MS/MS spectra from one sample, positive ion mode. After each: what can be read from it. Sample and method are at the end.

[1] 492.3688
m/z 456.3483: 100 | m/z 100.0754: 84 (C5H10NO+) | m/z 457.3500: 30 | m/z 118.0864: 27 (C5H12NO2+) | m/z 339.2679: 24 | m/z 200.1273: 16 (C10H18NO3+) | m/z 215.1796: 15 (C16H23+) | m/z 175.1486: 14 (C13H19+) | m/z 474.3564: 14 (C29H48NO4+ loss of H2O) | m/z 201.1631: 13 (C15H21+) | m/z 471.3091: 10 | m/z 321.2587: 10 | m/z 149.1311: 10 | m/z 489.3215: 10 | m/z 135.1171: 9 (C10H15+) | m/z 161.1324: 9 (C12H17+) | m/z 147.1174: 8 (C11H15+) | m/z 101.0784: 8 | m/z 294.2075: 8 | m/z 177.1277: 8 (C12H17O+) | m/z 465.2535: 7 | m/z 101.0606: 7 (C5H9O2+)
Annotation: Composition C29H50NO5+; not identified further. Likely class: Steroids and steroid derivatives. RT 330 s.

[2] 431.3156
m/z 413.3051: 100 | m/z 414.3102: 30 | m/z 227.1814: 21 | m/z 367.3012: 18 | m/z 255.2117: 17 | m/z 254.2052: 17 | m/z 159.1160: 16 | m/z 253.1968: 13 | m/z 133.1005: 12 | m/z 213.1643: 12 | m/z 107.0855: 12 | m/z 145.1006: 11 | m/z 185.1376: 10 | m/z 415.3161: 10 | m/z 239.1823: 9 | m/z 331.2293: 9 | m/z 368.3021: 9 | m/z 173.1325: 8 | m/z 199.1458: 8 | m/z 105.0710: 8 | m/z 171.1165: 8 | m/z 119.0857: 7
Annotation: Losses from the precursor: H2O to 413.3051. Low-mass fragments fit 173.1325 C13H17+, 171.1165 C13H15+, 145.1006 C11H13+, 133.1005 C10H13+, 119.0857 C9H11+, 107.0855 C8H11+. RT 330 s.

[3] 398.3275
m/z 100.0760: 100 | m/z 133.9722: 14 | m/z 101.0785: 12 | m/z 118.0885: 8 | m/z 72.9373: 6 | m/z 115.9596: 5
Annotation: Tentative formulas, best first: C23H44NO4+, score 0.43. Low-mass fragments fit 100.0760 C5H10NO+. RT 375 s.

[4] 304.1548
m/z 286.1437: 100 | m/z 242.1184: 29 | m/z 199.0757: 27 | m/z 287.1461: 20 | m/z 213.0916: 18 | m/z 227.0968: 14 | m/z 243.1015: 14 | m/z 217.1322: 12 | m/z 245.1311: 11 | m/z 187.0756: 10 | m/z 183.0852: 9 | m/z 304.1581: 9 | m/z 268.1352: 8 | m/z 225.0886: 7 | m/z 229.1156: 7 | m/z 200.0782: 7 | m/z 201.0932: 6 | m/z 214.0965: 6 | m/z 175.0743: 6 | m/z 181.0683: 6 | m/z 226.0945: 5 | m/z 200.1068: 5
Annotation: Losses from the precursor: H2O to 286.1437, C3H9NO2 to 213.0916. RT 55 s.

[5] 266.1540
m/z 216.0925: 100 (C17H12+•) | m/z 215.0850: 69 | m/z 231.1167: 48 (C18H15+ loss of H2O + NH3) | m/z 217.0940: 19 | m/z 229.1016: 14 | m/z 191.0835: 14 | m/z 153.0680: 14 | m/z 203.0840: 8 | m/z 205.1019: 7 (C16H13+ loss of C2H7NO) | m/z 115.0551: 6 | m/z 192.0900: 6 | m/z 204.0910: 5 | m/z 178.0770: 4 | m/z 230.1059: 4 | m/z 91.0532: 4 (C7H7+) | m/z 228.0921: 4 | m/z 232.1204: 4 | m/z 219.1147: 4
Annotation: Ion formula probably C18H20NO+. RT 208 s.

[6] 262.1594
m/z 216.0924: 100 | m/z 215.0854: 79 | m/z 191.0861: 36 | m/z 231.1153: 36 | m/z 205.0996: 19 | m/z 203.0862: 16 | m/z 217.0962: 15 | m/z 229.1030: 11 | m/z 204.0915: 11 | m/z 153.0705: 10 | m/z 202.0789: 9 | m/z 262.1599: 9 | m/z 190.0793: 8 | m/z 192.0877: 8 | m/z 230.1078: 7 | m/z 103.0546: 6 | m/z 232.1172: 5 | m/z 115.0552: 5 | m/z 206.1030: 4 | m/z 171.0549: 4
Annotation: Composition C19H20N+; not identified further. Another ion of the same compound would help confirm this. RT 213 s.

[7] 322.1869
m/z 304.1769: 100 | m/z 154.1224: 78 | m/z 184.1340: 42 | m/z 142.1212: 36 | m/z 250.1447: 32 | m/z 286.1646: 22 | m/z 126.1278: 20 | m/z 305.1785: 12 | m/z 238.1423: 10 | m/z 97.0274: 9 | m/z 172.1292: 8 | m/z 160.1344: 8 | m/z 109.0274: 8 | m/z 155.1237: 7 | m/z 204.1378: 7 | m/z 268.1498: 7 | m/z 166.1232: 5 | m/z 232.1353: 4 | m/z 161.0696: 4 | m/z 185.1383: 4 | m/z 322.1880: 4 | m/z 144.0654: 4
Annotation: Losses from the precursor: H2O to 304.1769, 2 H2O to 286.1646. Low-mass fragments fit 154.1224 C9H16NO+, 126.1278 C8H16N+. RT 69 s.

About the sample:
Organism: Homo sapiens
MS platform: impact
Study design: Fecal samples from patients with Crohn's disease or ulcerative colitis who underwent surgery (ileocolonic resection or colectomy) were profiled by untargeted LC-MS/MS. The design allows comparison of the two inflammatory bowel disease groups.
Sample: clinical group: Crohn's disease; treatment: surgery (ileocolonic resection or colectomy); material: feces
Study: SEED Grants - IBD Fecal
Tags: GNPS, IBD, Fecal, Metabolomics
